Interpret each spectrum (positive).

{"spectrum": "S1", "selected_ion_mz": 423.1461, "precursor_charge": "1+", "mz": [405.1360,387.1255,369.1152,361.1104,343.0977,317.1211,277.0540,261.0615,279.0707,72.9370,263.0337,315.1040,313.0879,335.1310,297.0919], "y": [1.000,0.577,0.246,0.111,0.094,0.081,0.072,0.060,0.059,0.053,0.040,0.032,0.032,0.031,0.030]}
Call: Mass differences fit H2O to 405.1360, 2 H2O to 387.1255, 3 H2O to 369.1152. Tentative formulas, best first: C19H21F2N4O5+, score 0.09. Retention 9.5 min. Energy setting: 32.

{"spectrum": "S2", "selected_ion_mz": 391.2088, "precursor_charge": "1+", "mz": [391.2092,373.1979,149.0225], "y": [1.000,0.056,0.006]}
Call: Ion formula C20H32NaO6+; adduct and structure open. (p = 1.00). Retention 9.5 min. Energy setting: 32.
Annotated peaks: 149.0225 = C8H5O3+; 373.1979 = C20H30NaO5+ (H2O lost); 391.2092 = C20H32NaO6+ (precursor)
Candidates for C20H32O6 [M+Na]+, with the chance of each: 19(R)-hydroxy Prostaglandin E2, CC(O)CCCC(O)C=CC1C(O)CC(=O)C1CC=CCCCC(=O)O: 0.05; 20-hydroxy-PGE2 (LMFA03010014), O=C(O)CCCC=CCC1C(=O)CC(O)C1C=CC(O)CCCCCO: 0.04; 15S-hydroperoxy-PGE2, CCCCCC(C=CC1C(O)CC(=O)C1CC=CCCCC(=O)O)OO: 0.03; other: 0.88

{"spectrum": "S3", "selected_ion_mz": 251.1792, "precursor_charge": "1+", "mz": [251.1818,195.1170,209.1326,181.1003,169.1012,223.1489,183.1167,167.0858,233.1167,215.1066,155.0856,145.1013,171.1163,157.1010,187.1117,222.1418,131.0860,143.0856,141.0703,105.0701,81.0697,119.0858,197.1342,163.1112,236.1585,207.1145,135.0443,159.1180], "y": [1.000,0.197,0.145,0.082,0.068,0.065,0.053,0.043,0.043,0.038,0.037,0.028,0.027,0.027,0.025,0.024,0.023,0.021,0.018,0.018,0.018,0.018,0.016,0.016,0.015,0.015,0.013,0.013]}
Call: Mass differences fit C2H4 to 223.1489, C3H6 to 209.1326, C4H8 to 195.1170, C5H8 to 183.1167. Low-mass fragments fit 169.1012 C13H13+, 157.1010 C12H13+, 155.0856 C12H11+, 145.1013 C11H13+, 143.0856 C11H11+, 141.0703 C11H9+, 131.0860 C10H11+, 119.0858 C9H11+, 105.0701 C8H9+, 81.0697 C6H9+. Retention 9.5 min. Energy setting: 32.

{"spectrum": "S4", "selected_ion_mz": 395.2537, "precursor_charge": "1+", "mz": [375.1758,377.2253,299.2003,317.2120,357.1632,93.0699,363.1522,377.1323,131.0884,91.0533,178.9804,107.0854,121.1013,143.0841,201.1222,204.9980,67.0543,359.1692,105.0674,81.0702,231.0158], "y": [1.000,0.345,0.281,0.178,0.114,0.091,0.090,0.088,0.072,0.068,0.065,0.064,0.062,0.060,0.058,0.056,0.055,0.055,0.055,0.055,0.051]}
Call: Low-mass fragments fit 121.1013 C9H13+, 107.0854 C8H11+, 93.0699 C7H9+, 81.0702 C6H9+, 67.0543 C5H7+. The spectrum may be mixed. Retention 9.4 min. Energy setting: 32.

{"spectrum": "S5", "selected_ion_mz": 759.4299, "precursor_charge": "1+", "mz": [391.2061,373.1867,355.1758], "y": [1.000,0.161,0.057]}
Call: Tentative composition C40H64NaO12+. This ion alone may not settle the call. (p = 0.76). Retention 9.5 min. Energy setting: 32.
Annotated peaks: 355.1758 = C18H27O7+; 373.1867 = C18H29O8+; 391.2061 = C29H27O+

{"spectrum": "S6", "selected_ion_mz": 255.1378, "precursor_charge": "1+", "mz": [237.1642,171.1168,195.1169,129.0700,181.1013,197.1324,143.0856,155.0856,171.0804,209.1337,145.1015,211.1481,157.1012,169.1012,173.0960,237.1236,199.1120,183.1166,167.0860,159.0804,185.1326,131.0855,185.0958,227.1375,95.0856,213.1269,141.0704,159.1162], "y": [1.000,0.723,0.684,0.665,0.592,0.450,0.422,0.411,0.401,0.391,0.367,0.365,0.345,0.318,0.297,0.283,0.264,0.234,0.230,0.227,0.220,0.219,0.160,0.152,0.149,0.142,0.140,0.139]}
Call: Tentative composition C17H19O2+. (p = 0.81) The spectrum may be mixed. Retention 9.5 min. Energy setting: 32.
Annotated peaks: 95.0856 = C7H11+; 129.0700 = C10H9+; 131.0855 = C10H11+; 141.0704 = C11H9+; 143.0856 = C11H11+; 145.1015 = C11H13+; 155.0856 = C12H11+; 157.1012 = C12H13+ (C5H6O2 lost); 159.0804 = C11H11O+ (C6H8O lost); 159.1162 = C12H15+ (C5H4O2 lost); 167.0860 = C13H11+ (C4H8O2 lost); 169.1012 = C13H13+ (C4H6O2 lost); 171.0804 = C12H11O+ (C5H8O lost); 171.1168 = C13H15+ (C4H4O2 lost); 173.0960 = C12H13O+ (C5H6O lost); 181.1013 = C14H13+ (C3H6O2 lost); 183.1166 = C14H15+ (C3H4O2 lost); 185.0958 = C13H13O+ (C4H6O lost); 185.1326 = C14H17+ (C3H2O2 lost); 195.1169 = C15H15+ (C2H4O2 lost); 197.1324 = C15H17+ (C2H2O2 lost); 199.1120 = C14H15O+ (C3H4O lost); 209.1337 = C16H17+ (CH2O2 lost); 211.1481 = C16H19+ (CO2 lost); 213.1269 = C15H17O+ (C2H2O lost)

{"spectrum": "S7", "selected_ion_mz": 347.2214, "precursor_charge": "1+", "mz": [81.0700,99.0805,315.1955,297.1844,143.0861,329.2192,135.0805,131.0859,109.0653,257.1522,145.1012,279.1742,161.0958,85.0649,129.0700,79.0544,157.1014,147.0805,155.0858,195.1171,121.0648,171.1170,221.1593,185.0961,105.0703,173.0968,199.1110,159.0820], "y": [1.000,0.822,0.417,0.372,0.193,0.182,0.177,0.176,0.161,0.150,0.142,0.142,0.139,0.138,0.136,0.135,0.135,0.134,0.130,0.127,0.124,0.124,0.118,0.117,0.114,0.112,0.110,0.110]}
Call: Mass differences fit CH4O to 315.1955. Tentative formulas, best first: C21H31O4+, score 0.87. Assuming C21H31O4+: fragments: 315.1955 C20H27O3+, 297.1844 C20H25O2+, 279.1742 C20H23O+, 199.1110 C14H15O+, 185.0961 C13H13O+, 173.0968 C12H13O+, 171.1170 C13H15+, 161.0958 C11H13O+, 157.1014 C12H13+, 155.0858 C12H11+, 147.0805 C10H11O+, 145.1012 C11H13+, 143.0861 C11H11+, 135.0805 C9H11O+, 131.0859 C10H11+, 129.0700 C10H9+, 121.0648 C8H9O+, 109.0653 C7H9O+, 105.0703 C8H9+, 99.0805 C6H11O+, 85.0649 C5H9O+, 81.0700 C6H9+, 79.0544 C6H7+. Retention 9.5 min. Energy setting: 32.

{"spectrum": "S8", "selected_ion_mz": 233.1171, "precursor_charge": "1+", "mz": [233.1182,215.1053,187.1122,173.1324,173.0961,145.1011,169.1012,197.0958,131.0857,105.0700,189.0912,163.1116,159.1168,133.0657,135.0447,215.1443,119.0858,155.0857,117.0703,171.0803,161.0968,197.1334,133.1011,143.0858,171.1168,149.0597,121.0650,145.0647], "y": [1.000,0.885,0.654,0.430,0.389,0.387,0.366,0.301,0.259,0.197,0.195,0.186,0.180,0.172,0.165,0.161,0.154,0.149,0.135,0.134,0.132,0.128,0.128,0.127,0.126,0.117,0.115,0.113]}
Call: Ion formula C14H17O3+; adduct and structure open. (p = 1.00). Retention 9.5 min. Energy setting: 32.
Annotated peaks: 105.0700 = C8H9+; 117.0703 = C9H9+; 119.0858 = C9H11+; 121.0650 = C8H9O+; 131.0857 = C10H11+; 133.0657 = C9H9O+; 133.1011 = C10H13+; 135.0447 = C8H7O2+ (C6H10O lost); 143.0858 = C11H11+ (C3H6O3 lost); 145.0647 = C10H9O+ (C4H8O2 lost); 145.1011 = C11H13+ (C3H4O3 lost); 149.0597 = C9H9O2+ (C5H8O lost); 155.0857 = C12H11+ (C2H6O3 lost); 159.1168 = C12H15+ (C2H2O3 lost); 161.0968 = C11H13O+ (C3H4O2 lost); 163.1116 = C11H15O+ (C3H2O2 lost); 169.1012 = C13H13+ (CH2O2 + H2O lost); 171.0803 = C12H11O+ (C2H6O2 lost); 171.1168 = C13H15+ (CH2O3 lost); 173.0961 = C12H13O+ (C2H4O2 lost); 187.1122 = C13H15O+ (CH2O2 lost); 189.0912 = C12H13O2+ (C2H4O lost); 197.0958 = C14H13O+ (2 H2O lost); 233.1182 = C14H17O3+ (precursor)

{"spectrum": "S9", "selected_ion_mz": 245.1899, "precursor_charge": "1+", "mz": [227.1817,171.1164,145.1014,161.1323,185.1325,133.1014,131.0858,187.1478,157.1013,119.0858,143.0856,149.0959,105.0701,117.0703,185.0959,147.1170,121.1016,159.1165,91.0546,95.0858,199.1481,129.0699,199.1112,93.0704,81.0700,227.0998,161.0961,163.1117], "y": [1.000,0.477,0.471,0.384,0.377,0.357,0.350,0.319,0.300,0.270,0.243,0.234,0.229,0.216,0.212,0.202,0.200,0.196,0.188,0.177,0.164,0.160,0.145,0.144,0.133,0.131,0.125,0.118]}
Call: Mass differences fit C2H6O to 199.1481. Low-mass fragments fit 171.1164 C13H15+, 163.1117 C11H15O+, 161.1323 C12H17+, 159.1165 C12H15+, 157.1013 C12H13+, 149.0959 C10H13O+, 147.1170 C11H15+, 145.1014 C11H13+, 143.0856 C11H11+, 133.1014 C10H13+, 131.0858 C10H11+, 129.0699 C10H9+, 121.1016 C9H13+, 119.0858 C9H11+, 117.0703 C9H9+, 105.0701 C8H9+, 95.0858 C7H11+, 93.0704 C7H9+, 91.0546 C7H7+, 81.0700 C6H9+. Retention 9.5 min. Energy setting: 32.

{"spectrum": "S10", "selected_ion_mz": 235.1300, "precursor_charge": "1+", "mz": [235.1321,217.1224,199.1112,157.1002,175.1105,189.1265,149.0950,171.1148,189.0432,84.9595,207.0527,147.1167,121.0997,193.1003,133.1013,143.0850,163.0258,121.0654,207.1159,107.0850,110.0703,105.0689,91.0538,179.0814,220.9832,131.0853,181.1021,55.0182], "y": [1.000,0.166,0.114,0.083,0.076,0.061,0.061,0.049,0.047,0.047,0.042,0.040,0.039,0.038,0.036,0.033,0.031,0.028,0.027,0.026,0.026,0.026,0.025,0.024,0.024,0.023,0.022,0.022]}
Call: Tentative composition C12H20NaO3+. This scan alone may not settle the call. The spectrum may be mixed. Retention 9.4 min. Energy setting: 32.

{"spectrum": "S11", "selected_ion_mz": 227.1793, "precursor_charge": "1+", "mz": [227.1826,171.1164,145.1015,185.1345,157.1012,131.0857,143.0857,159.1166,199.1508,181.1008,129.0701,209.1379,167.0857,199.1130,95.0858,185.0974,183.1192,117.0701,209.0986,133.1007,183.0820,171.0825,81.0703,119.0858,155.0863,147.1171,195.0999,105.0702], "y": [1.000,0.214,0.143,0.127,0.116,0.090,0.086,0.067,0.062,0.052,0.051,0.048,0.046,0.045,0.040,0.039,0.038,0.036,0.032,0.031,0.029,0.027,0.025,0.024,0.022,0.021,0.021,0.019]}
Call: Mass differences fit C4H8 to 171.1164, C5H8 to 159.1166. Low-mass fragments fit 171.1164 C13H15+, 159.1166 C12H15+, 157.1012 C12H13+, 155.0863 C12H11+, 147.1171 C11H15+, 145.1015 C11H13+, 143.0857 C11H11+, 133.1007 C10H13+, 131.0857 C10H11+, 129.0701 C10H9+, 119.0858 C9H11+, 117.0701 C9H9+, 105.0702 C8H9+, 95.0858 C7H11+, 81.0703 C6H9+. Retention 9.5 min. Energy setting: 32.

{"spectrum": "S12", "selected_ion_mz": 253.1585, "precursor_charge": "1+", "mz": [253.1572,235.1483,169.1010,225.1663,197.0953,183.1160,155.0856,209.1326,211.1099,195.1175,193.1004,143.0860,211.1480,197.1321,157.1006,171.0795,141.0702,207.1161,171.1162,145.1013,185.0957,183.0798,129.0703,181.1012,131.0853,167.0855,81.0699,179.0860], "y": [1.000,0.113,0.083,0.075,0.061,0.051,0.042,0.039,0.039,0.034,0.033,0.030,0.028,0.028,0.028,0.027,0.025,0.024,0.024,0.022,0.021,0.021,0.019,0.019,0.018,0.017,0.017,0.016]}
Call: Mass differences fit H2O to 235.1483, C2H2O to 211.1480, C2H6O to 207.1161, C4H8 to 197.0953. Low-mass fragments fit 169.1010 C13H13+, 155.0856 C12H11+, 145.1013 C11H13+, 143.0860 C11H11+, 141.0702 C11H9+, 131.0853 C10H11+, 129.0703 C10H9+, 81.0699 C6H9+. Retention 9.5 min. Energy setting: 32.

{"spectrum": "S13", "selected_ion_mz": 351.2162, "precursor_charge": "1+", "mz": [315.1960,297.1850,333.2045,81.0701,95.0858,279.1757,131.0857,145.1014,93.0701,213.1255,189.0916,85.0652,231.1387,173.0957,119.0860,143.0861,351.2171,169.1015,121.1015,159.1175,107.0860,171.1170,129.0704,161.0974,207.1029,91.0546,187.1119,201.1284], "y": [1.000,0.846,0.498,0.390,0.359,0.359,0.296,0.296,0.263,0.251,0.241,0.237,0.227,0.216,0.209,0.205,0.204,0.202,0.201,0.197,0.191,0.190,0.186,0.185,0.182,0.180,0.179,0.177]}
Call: Likely formula C20H30O5 ([M+H]+, ion C20H31O5+). (p = 0.74). Retention 9.5 min. Energy setting: 32.
Annotated peaks: 81.0701 = C6H9+; 85.0652 = C5H9O+; 91.0546 = C7H7+; 93.0701 = C7H9+; 95.0858 = C7H11+; 107.0860 = C8H11+; 119.0860 = C9H11+; 121.1015 = C9H13+; 129.0704 = C10H9+; 131.0857 = C10H11+; 143.0861 = C11H11+; 145.1014 = C11H13+; 159.1175 = C12H15+; 169.1015 = C13H13+; 171.1170 = C13H15+; 173.0957 = C12H13O+; 187.1119 = C13H15O+; 189.0916 = C12H13O2+; 201.1284 = C14H17O+; 231.1387 = C15H19O2+; 297.1850 = C20H25O2+ (3 H2O lost); 315.1960 = C20H27O3+ (2 H2O lost); 351.2171 = C20H31O5+ (precursor)

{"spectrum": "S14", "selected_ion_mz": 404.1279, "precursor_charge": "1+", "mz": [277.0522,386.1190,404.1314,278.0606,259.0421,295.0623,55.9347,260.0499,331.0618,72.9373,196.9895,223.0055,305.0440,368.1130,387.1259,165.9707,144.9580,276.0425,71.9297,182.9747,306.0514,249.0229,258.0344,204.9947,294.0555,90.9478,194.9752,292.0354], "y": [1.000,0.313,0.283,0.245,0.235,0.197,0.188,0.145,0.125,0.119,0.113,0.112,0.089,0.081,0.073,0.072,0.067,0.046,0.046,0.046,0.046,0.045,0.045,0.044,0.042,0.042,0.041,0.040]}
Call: Probably not a sample metabolite as such: iron adduct ion, FeC17H31NO4Cl+. (p = 0.86). Retention 9.5 min. Energy setting: 32.

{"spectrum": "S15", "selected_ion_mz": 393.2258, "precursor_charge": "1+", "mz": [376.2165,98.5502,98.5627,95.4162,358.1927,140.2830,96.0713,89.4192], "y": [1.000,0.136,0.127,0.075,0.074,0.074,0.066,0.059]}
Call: Tentative composition C20H34NaO6+. This scan alone may not settle the call. Much of the strong signal is not assigned to this ion. Retention 9.5 min. Energy setting: 32.

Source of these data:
Organism: Homo sapiens
MS platform: Thermo Q Exactive HF-X Orbitrap
Preparation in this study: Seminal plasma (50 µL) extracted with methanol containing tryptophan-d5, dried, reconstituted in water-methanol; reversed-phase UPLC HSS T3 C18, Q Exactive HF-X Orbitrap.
Material: seminal plasma
Clinical group: normal semen quality
Birth outcome: Live birth
This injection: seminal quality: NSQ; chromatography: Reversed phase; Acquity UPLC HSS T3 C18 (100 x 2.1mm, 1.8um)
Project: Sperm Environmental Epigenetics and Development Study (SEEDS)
